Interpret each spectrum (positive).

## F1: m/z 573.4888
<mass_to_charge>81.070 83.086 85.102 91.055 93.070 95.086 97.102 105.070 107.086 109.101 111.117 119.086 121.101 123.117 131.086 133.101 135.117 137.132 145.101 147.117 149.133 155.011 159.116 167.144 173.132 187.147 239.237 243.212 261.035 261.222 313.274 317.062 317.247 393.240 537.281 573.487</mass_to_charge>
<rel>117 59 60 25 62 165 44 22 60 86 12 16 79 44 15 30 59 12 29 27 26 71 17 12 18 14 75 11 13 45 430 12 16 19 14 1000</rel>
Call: Tentative composition C37H65O4+. Eluted at 8.5 min.
Peak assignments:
- m/z 573.487 C37H65O4+ (precursor)
- m/z 313.274 C19H37O3+
- m/z 261.222 C18H29O+
- m/z 239.237 C16H31O+
- m/z 173.132 C13H17+
- m/z 159.116 C12H15+
- m/z 149.133 C11H17+
- m/z 147.117 C11H15+
- m/z 145.101 C11H13+
- m/z 135.117 C10H15+
- m/z 133.101 C10H13+
- m/z 123.117 C9H15+
- m/z 121.101 C9H13+
- m/z 109.101 C8H13+
- m/z 107.086 C8H11+
- m/z 105.070 C8H9+
- m/z 97.102 C7H13+
- m/z 95.086 C7H11+
- m/z 93.070 C7H9+
- m/z 91.055 C7H7+
- m/z 85.102 C6H13+
- m/z 83.086 C6H11+
- m/z 81.070 C6H9+

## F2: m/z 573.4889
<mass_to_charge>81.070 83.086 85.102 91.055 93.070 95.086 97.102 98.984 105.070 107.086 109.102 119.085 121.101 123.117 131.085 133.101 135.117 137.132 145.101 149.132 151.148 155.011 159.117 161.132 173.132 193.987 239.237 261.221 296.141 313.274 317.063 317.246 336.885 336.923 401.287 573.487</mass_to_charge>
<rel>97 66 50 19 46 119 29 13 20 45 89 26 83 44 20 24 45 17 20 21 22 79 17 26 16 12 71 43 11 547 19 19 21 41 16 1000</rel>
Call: Tentative composition C37H65O4+. Eluted at 8.5 min.
Peak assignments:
- m/z 573.487 C37H65O4+ (precursor)
- m/z 313.274 C19H37O3+
- m/z 261.221 C18H29O+
- m/z 239.237 C16H31O+
- m/z 161.132 C12H17+
- m/z 151.148 C11H19+
- m/z 135.117 C10H15+
- m/z 133.101 C10H13+
- m/z 123.117 C9H15+
- m/z 121.101 C9H13+
- m/z 119.085 C9H11+
- m/z 109.102 C8H13+
- m/z 107.086 C8H11+
- m/z 97.102 C7H13+
- m/z 95.086 C7H11+
- m/z 93.070 C7H9+
- m/z 85.102 C6H13+
- m/z 83.086 C6H11+
- m/z 81.070 C6H9+

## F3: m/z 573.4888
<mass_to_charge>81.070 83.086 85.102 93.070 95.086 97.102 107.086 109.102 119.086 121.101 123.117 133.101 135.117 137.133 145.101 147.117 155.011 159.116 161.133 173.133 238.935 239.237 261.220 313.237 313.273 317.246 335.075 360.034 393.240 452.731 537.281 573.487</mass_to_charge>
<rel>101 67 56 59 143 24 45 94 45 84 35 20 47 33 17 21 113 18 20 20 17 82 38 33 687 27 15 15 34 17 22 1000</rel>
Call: Tentative composition C37H65O4+. Eluted at 8.5 min.
Peak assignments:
- m/z 573.487 C37H65O4+ (precursor)
- m/z 313.273 C19H37O3+
- m/z 313.237 C18H33O4+
- m/z 261.220 C18H29O+
- m/z 239.237 C16H31O+
- m/z 137.133 C10H17+
- m/z 135.117 C10H15+
- m/z 123.117 C9H15+
- m/z 121.101 C9H13+
- m/z 119.086 C9H11+
- m/z 109.102 C8H13+
- m/z 107.086 C8H11+
- m/z 95.086 C7H11+
- m/z 93.070 C7H9+
- m/z 85.102 C6H13+
- m/z 83.086 C6H11+
- m/z 81.070 C6H9+

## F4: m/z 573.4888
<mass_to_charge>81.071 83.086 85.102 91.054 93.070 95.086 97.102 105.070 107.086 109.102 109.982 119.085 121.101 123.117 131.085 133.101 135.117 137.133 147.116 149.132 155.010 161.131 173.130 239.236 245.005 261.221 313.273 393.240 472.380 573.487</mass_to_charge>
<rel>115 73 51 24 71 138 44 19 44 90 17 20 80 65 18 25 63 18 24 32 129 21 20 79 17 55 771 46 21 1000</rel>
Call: Tentative composition C37H65O4+. This scan alone may not settle the call. Eluted at 8.6 min.
Peak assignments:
- m/z 573.487 C37H65O4+ (precursor)
- m/z 313.273 C19H37O3+
- m/z 261.221 C18H29O+
- m/z 239.236 C16H31O+
- m/z 149.132 C11H17+
- m/z 135.117 C10H15+
- m/z 123.117 C9H15+
- m/z 121.101 C9H13+
- m/z 109.102 C8H13+
- m/z 107.086 C8H11+
- m/z 97.102 C7H13+
- m/z 95.086 C7H11+
- m/z 93.070 C7H9+
- m/z 85.102 C6H13+
- m/z 83.086 C6H11+
- m/z 81.071 C6H9+

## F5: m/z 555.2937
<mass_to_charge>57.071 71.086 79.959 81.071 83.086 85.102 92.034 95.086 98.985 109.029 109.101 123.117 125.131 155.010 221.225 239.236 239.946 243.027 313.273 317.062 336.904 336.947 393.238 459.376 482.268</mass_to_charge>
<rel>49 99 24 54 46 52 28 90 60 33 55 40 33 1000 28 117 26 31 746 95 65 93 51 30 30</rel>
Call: Likely the lipid LPI 16:0 (C25H49O12P, [M+H-H2O]+). Eluted at 8.6 min.
Peak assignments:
- m/z 317.062 C9H18O10P+
- m/z 313.273 C19H37O3+
- m/z 239.236 C16H31O+
- m/z 155.010 C3H8O5P+
- m/z 109.101 C8H13+
- m/z 98.985 H4O4P+
- m/z 95.086 C7H11+
- m/z 85.102 C6H13+
- m/z 83.086 C6H11+
- m/z 81.071 C6H9+
- m/z 71.086 C5H11+
- m/z 57.071 C4H9+

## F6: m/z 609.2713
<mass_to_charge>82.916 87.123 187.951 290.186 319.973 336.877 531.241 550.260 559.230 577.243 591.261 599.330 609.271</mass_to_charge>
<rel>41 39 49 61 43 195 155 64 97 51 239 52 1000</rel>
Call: Tentative composition C35H37N4O6+. Eluted at 8.6 min.

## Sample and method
Organism or sample type: Hoffmannseggia drepanocarpa
MS platform: Orbitrap Fusion
Study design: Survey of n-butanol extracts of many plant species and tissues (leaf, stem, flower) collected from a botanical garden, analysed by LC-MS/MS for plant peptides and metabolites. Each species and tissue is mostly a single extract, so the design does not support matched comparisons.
Setting: botanical garden, adult live plants
Title: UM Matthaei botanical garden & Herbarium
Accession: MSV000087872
